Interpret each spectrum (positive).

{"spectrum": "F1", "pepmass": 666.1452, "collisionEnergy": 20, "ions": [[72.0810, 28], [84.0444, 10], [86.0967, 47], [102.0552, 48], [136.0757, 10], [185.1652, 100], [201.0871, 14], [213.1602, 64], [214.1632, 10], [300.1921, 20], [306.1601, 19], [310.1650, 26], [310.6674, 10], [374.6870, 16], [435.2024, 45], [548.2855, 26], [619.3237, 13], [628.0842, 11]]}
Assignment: Small ions: 136.0757 C8H10NO+, 102.0552 C4H8NO2+, 86.0967 C5H12N+, 84.0444 C4H6NO+, 72.0810 C4H10N+. Possible markers: 86.0967 (leucine or isoleucine immonium). Formula: undetermined. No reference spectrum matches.

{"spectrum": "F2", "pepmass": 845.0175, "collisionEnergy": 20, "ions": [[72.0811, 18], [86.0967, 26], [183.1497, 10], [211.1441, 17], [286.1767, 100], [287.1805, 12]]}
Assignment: Small ions: 86.0967 C5H12N+, 72.0811 C4H10N+. Possible markers: 86.0967 (leucine or isoleucine immonium). Formula: undetermined. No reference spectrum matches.

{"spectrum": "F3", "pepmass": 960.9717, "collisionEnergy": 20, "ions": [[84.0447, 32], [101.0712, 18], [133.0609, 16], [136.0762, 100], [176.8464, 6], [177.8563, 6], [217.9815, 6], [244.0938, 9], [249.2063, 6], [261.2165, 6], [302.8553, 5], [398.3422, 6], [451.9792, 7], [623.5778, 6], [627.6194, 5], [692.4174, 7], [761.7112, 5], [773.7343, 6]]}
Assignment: Small ions: 136.0762 C8H10NO+, 101.0712 C4H9N2O+, 84.0447 C4H6NO+. Possible markers: 136.0762 (tyrosine immonium), 84.0447 (glutamate or glutamine fragment). Formula: undetermined. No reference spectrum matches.

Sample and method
Species named by the depositors: Homo sapiens
Study: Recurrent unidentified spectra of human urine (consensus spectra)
